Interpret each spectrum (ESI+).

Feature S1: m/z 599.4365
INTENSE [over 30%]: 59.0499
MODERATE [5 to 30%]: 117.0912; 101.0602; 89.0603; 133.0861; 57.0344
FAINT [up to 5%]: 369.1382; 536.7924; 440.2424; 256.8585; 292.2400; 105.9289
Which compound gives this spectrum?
Tentatively CC(O)COC(C)COC(C)COC(C)COC(C)COCC(C)OCC(C)OCC(C)OCC(C)OCC(C)O or a related isomer (C30H62O11, [M+H]+). Likely class: Organooxygen compounds. Eluted at 21.1 min.
Chance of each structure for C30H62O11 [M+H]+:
  30% PPG (10), CC(O)COC(C)COC(C)COC(C)COC(C)COC(C)COC(C)COC(C)COC(C)COC(C)CO
  13% CC(O)COC(C)COC(C)COC(C)COC(C)COCC(C)OCC(C)OCC(C)OCC(C)OCC(C)O
  57% something else

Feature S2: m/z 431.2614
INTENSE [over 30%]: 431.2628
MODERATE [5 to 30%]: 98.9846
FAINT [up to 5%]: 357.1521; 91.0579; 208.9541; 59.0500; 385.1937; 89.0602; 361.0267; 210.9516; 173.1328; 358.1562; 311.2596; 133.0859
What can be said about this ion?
C20H40NaO8+; most likely C20H40O8 as [M+Na]+. No structure assigned. Likely class: Carboxylic acids and derivatives. Another ion of the same compound would help confirm this. Eluted at 21.0 min.

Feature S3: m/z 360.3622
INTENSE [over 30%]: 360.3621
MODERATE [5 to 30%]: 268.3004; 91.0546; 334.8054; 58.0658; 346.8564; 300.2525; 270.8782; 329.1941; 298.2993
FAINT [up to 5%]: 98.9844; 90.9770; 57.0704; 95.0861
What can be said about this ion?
Likely Cetalkonium, CCCCCCCCCCCCCCCC[N+](C)(C)Cc1ccccc1 or a close isomer (C25H46N, [M]+). Likely class: Benzene and substituted derivatives. Eluted at 21.2 min.
Chance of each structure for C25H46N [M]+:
  80% Cetalkonium, CCCCCCCCCCCCCCCC[N+](C)(C)Cc1ccccc1
  20% something else

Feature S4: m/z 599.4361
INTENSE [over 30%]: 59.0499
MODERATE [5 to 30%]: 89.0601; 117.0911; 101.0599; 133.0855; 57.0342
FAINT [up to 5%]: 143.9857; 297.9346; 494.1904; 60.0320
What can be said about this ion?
Tentatively CC(O)COC(C)COC(C)COC(C)COC(C)COCC(C)OCC(C)OCC(C)OCC(C)OCC(C)O or a related isomer (C30H62O11, [M+H]+). Likely class: Organooxygen compounds. Eluted at 21.2 min.
Chance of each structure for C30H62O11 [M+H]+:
  30% PPG (10), CC(O)COC(C)COC(C)COC(C)COC(C)COC(C)COC(C)COC(C)COC(C)COC(C)CO
  13% CC(O)COC(C)COC(C)COC(C)COC(C)COCC(C)OCC(C)OCC(C)OCC(C)OCC(C)O
  57% something else

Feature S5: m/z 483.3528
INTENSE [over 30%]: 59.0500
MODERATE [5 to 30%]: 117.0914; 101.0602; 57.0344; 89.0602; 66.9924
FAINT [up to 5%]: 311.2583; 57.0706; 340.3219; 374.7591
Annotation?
[M+H]+ of C24H50O9; best candidate, uncertain: PPG (8), CC(O)COC(C)COC(C)COC(C)COC(C)COC(C)COC(C)COC(C)CO. Likely class: Organooxygen compounds. Eluted at 21.2 min.
Chance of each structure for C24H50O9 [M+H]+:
  58% PPG (8), CC(O)COC(C)COC(C)COC(C)COC(C)COC(C)COC(C)COC(C)CO
  42% something else

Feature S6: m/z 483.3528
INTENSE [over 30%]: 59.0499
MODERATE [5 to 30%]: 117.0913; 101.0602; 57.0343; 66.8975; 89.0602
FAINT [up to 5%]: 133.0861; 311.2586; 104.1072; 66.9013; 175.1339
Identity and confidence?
[M+H]+ of C24H50O9; best candidate, uncertain: PPG (8), CC(O)COC(C)COC(C)COC(C)COC(C)COC(C)COC(C)COC(C)CO. Likely class: Organooxygen compounds. Eluted at 21.0 min.
Chance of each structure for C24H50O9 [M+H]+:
  57% PPG (8), CC(O)COC(C)COC(C)COC(C)COC(C)COC(C)COC(C)COC(C)CO
  43% something else

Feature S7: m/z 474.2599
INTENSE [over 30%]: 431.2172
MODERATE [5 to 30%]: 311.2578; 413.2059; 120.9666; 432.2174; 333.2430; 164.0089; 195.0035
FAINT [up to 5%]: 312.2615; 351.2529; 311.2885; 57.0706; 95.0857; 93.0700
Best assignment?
A weak lead: LPE 16:1, C21H42NO7P, [M+Na]+. Eluted at 21.2 min.

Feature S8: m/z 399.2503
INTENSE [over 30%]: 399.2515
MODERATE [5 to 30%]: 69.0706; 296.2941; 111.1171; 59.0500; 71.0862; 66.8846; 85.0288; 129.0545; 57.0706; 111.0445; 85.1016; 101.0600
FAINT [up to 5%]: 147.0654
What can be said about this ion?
Probably MG 20:5, C23H36O4, as [M+Na]+. Another ion of the same compound would help confirm this. Eluted at 21.1 min.

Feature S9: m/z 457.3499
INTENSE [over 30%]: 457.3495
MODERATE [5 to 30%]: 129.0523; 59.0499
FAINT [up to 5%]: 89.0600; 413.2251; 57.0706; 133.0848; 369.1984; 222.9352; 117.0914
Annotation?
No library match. No formula scored well. Small ions: 117.0914 C6H13O2+, 89.0600 C4H9O2+. Often a marker: 89.0600 (polyethylene glycol unit); isomers are possible. Eluted at 21.1 min.

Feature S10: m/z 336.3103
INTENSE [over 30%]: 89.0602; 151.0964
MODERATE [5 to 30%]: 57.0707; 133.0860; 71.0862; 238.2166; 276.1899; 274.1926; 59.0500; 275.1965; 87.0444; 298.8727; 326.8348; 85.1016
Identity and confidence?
Tentatively Triethylene Glycol Monododecyl Ether, CCCCCCCCCCCCOCCOCCOCCO or a related isomer (C18H38O4, [M+NH4]+). Likely class: Organooxygen compounds. Eluted at 21.3 min.
Chance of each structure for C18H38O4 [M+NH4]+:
  45% Triethylene Glycol Monododecyl Ether, CCCCCCCCCCCCOCCOCCOCCO
  55% something else

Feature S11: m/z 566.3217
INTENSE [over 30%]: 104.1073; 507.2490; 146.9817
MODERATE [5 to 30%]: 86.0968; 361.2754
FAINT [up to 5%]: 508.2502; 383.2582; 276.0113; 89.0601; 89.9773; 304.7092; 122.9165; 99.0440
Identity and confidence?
Probably LPC 20:4, C28H50NO7P, as [M+Na]+. Eluted at 21.3 min.

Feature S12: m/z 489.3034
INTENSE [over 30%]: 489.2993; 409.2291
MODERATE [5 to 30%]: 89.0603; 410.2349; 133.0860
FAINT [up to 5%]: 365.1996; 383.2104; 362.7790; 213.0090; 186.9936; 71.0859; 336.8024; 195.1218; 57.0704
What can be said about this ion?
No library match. No formula scored well. Small ions: 133.0860 C6H13O3+, 89.0603 C4H9O2+. Often a marker: 89.0603 (polyethylene glycol unit); isomers are possible. Eluted at 21.1 min.

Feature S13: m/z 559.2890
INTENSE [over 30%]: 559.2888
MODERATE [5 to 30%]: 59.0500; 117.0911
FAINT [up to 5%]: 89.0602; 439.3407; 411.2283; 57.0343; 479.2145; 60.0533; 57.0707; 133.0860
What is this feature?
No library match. No formula scored well. Small ions: 117.0911 C6H13O2+, 89.0602 C4H9O2+. Eluted at 21.0 min.

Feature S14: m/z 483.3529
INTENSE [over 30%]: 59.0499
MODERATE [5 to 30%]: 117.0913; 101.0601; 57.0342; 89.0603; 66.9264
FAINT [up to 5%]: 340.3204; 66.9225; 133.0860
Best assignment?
[M+H]+ of C24H50O9; best candidate, uncertain: PPG (8), CC(O)COC(C)COC(C)COC(C)COC(C)COC(C)COC(C)COC(C)CO. Likely class: Organooxygen compounds. Eluted at 21.1 min.
Chance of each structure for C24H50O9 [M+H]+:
  57% PPG (8), CC(O)COC(C)COC(C)COC(C)COC(C)COC(C)COC(C)COC(C)CO
  43% something else

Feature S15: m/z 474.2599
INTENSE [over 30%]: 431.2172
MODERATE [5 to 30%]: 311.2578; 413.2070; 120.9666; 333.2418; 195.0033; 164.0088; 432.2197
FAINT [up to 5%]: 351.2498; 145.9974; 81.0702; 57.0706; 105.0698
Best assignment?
A weak lead: LPE 16:1, C21H42NO7P, [M+Na]+. Eluted at 21.0 min.

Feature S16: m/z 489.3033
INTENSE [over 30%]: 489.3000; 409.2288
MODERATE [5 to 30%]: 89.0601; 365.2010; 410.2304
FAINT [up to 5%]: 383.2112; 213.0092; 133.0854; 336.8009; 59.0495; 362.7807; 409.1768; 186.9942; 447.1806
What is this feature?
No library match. No formula scored well. Small ions: 89.0601 C4H9O2+, 59.0495 C3H7O+. Often a marker: 89.0601 (polyethylene glycol unit); isomers are possible. Eluted at 21.2 min.

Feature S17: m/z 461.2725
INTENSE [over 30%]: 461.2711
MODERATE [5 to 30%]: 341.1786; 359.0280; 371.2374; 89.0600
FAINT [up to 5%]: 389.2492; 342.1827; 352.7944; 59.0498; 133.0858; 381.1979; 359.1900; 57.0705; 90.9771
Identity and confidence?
Best ion formula, uncertain: C21H42NaO9+. This scan alone may not settle the call. Eluted at 21.0 min.

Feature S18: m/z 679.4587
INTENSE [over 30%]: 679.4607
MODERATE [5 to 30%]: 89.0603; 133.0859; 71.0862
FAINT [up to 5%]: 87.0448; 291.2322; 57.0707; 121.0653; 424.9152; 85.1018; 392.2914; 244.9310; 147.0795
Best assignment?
[M+Na]+ of C33H68O12; best candidate, uncertain: PPG (11), CC(O)COC(C)COC(C)COC(C)COC(C)COC(C)COC(C)COC(C)COC(C)COC(C)COC(C)CO. Another ion of the same compound would help confirm this. Eluted at 21.1 min.

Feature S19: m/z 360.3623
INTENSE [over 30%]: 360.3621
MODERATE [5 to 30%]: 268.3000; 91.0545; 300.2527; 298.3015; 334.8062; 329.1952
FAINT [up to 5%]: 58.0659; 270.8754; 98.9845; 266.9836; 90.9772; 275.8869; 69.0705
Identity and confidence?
The ion is C25H46N+. Eluted at 21.1 min.

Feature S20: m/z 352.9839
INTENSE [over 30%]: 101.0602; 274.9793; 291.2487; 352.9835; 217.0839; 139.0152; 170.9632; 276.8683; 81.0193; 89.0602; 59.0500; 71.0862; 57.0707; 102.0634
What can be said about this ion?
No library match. No formula scored well. Small ions: 101.0602 C5H9O2+, 89.0602 C4H9O2+, 71.0862 C5H11+. Often a marker: 89.0602 (polyethylene glycol unit); isomers are possible. Eluted at 21.0 min.

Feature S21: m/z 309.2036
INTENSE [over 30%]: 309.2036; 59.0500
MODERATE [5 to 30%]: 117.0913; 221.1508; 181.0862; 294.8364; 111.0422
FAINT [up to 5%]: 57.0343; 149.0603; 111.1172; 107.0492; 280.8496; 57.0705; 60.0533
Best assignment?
[M+Na]+ of C16H30O4; best candidate, uncertain: 2,2,4-Trimethyl-1,3-pentadienol diisobutyrate, CC(C)C(=O)OCC(C)(C)C(OC(=O)C(C)C)C(C)C. Eluted at 21.0 min.
Chance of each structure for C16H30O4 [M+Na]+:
  52% 2,2,4-Trimethyl-1,3-pentadienol diisobutyrate, CC(C)C(=O)OCC(C)(C)C(OC(=O)C(C)C)C(C)C
  48% something else

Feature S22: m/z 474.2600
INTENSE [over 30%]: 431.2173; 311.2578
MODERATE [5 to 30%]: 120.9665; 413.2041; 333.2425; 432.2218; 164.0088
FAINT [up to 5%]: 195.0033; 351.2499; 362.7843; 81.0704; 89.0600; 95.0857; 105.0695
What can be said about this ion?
A weak lead: LPE 16:1, C21H42NO7P, [M+Na]+. Eluted at 21.3 min.

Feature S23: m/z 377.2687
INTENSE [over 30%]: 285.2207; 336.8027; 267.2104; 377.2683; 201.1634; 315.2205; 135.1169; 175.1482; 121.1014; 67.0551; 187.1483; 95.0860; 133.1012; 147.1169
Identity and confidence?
The ion is C23H37O4+. Eluted at 21.1 min.

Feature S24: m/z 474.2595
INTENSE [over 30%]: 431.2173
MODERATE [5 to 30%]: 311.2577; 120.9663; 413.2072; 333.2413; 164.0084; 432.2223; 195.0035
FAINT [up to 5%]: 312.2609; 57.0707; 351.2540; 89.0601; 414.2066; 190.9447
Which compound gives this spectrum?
A weak lead: LPE 16:1, C21H42NO7P, [M+Na]+. Eluted at 21.1 min.

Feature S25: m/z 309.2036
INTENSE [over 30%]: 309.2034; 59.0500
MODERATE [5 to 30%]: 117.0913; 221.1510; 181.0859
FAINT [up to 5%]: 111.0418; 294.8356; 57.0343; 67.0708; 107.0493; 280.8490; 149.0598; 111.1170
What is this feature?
[M+Na]+ of C16H30O4; best candidate, uncertain: 2,2,4-Trimethyl-1,3-pentadienol diisobutyrate, CC(C)C(=O)OCC(C)(C)C(OC(=O)C(C)C)C(C)C. Eluted at 21.1 min.
Chance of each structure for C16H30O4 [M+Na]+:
  52% 2,2,4-Trimethyl-1,3-pentadienol diisobutyrate, CC(C)C(=O)OCC(C)(C)C(OC(=O)C(C)C)C(C)C
  48% something else

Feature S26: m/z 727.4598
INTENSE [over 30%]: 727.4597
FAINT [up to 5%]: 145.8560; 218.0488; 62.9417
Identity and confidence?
Best ion formula, uncertain: C37H68NaO12+. Another ion of the same compound would help confirm this. Eluted at 21.3 min.

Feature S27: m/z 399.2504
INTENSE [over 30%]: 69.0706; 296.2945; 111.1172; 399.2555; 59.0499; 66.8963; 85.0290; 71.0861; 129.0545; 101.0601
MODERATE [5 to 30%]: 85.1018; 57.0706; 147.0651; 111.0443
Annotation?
A weak lead: MG 20:5, C23H36O4, [M+Na]+. Another ion of the same compound would help confirm this. Eluted at 21.2 min.

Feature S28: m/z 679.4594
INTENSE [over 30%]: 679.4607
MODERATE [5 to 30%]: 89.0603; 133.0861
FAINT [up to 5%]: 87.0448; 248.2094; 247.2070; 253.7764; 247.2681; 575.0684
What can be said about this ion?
[M+Na]+ of C33H68O12; best candidate, uncertain: PPG (11), CC(O)COC(C)COC(C)COC(C)COC(C)COC(C)COC(C)COC(C)COC(C)COC(C)COC(C)CO. Likely class: Organooxygen compounds. Another ion of the same compound would help confirm this. Eluted at 21.2 min.

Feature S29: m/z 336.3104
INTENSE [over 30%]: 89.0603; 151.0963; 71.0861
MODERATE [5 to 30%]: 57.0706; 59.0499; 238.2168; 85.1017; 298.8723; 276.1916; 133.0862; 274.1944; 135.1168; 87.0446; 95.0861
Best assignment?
Best ion formula, uncertain: C18H42NO4+. Likely class: Organooxygen compounds. Eluted at 21.0 min.

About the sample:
Source: Vulcanidas insolatus
Acquired on: Q Exactive
Preparation in this study: Gill tissue extracted for lipids and secondary metabolites; LC-MS/MS on a Q Exactive.
Material: gill tissue
Dataset: Bathymodiolus comp
Repository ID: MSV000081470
